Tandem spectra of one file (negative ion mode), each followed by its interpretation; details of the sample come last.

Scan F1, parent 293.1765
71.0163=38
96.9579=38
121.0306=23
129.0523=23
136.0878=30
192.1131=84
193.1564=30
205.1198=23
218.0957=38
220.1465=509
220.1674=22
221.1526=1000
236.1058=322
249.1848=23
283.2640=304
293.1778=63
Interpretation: The ion is C17H25O4-. A better scan would help confirm this. Eluted at 0.9 min.

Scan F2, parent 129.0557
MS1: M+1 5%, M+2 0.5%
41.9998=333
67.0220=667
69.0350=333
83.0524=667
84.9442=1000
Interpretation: The ion is C6H9O3-. Some main peaks are unassigned, so the spectrum may be mixed. Eluted at 0.9 min.

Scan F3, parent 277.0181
65.0399=20
77.0393=51 (C6H5- (loss of C7H4O5S))
79.9560=51
93.0344=1000 (C6H5O- (loss of C7H4O4S))
121.0290=30
127.1123=51
134.0384=30
147.0089=20
155.9875=20
277.0176=20 (precursor)
Interpretation: C13H9O5S-; most likely C13H10O5S as [M-H]-. No structure assigned. Eluted at 0.9 min.
Chance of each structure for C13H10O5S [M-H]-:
- 2-phenoxycarbonylbenzenesulfonic acid, O=C(Oc1ccccc1)c1ccccc1S(=O)(=O)O 0.46
- 4-phenoxycarbonylbenzenesulfonic acid, O=C(Oc1ccccc1)c1ccc(S(=O)(=O)O)cc1 0.08
- other 0.46

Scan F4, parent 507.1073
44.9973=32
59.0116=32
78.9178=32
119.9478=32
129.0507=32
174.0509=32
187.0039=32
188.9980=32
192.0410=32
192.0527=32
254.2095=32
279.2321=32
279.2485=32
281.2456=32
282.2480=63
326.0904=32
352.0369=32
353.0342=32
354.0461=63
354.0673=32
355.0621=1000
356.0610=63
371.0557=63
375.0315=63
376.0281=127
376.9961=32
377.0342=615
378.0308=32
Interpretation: Formula candidates: C22H23N2O10S-, score 0.13. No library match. Eluted at 0.9 min.

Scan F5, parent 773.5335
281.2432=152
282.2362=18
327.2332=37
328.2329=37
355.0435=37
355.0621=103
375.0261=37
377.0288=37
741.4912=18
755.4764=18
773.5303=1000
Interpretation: Ion formula probably C42H78O10P-. Eluted at 0.9 min.

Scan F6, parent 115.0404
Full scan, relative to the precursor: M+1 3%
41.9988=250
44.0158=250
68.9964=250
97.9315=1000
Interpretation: C5H7O3-; most likely C5H8O3 as [M-H]-. No structure assigned. Some main peaks are unassigned, so the spectrum may be mixed. Eluted at 0.9 min.

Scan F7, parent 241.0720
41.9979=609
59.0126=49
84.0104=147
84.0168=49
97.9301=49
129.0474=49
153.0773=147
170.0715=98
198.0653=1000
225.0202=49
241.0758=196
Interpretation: The ion is C12H9N4O2-. Eluted at 0.9 min.

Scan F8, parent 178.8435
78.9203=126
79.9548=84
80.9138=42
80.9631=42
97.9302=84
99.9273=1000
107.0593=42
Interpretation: Reads as inorganic or metal-containing ion. Eluted at 0.9 min.

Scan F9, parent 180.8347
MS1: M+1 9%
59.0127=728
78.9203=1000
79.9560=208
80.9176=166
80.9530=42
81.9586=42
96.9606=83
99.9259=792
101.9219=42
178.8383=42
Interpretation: Reads as inorganic or metal-containing ion. Eluted at 0.9 min.

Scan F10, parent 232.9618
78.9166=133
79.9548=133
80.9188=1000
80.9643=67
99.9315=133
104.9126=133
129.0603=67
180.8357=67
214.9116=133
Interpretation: Reads as inorganic or metal-containing ion. The spectrum may be mixed. Eluted at 0.9 min.

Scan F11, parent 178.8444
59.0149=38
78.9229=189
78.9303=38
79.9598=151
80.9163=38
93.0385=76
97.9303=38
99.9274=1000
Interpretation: Reads as inorganic or metal-containing ion. Eluted at 0.9 min.

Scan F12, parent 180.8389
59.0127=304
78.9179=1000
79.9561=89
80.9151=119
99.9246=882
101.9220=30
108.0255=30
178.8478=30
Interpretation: Reads as inorganic or metal-containing ion. Eluted at 0.9 min.

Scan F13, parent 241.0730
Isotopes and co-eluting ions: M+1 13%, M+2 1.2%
41.9998=341 (CNO- (loss of C11H9N3O))
78.9154=70
80.9151=70
84.0079=35
99.9246=70
123.0517=35
136.0157=35
138.8788=70
153.0636=70
170.0717=70 (C10H8N3- (loss of C2HNO2))
180.8225=35
180.8339=35
198.0675=1000 (C11H8N3O- (loss of HNCO))
225.0205=35
225.0332=35
241.0761=140
Interpretation: The ion is C12H9N4O2-. A better scan would help confirm this. Eluted at 0.9 min.

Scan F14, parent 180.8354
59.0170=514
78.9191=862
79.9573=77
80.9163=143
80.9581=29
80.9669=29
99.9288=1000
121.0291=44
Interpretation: Reads as inorganic or metal-containing ion. Eluted at 1.0 min.

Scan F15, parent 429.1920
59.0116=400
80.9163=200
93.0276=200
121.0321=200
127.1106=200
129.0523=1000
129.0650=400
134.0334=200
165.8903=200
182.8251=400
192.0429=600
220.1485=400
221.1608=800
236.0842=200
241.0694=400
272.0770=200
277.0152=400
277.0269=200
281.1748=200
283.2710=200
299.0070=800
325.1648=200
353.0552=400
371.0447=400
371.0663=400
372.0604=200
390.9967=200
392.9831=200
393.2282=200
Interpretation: Ion formula probably C24H29O7-. Some main peaks are unassigned, so the spectrum may be mixed. Eluted at 1.0 min.

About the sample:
Species: Homo sapiens
MS platform: ABI Sciex 6600 TripleTOF
Strain: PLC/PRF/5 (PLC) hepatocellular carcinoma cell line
Genotype: circLARP2 knockout
Material: Cultured cells
Sample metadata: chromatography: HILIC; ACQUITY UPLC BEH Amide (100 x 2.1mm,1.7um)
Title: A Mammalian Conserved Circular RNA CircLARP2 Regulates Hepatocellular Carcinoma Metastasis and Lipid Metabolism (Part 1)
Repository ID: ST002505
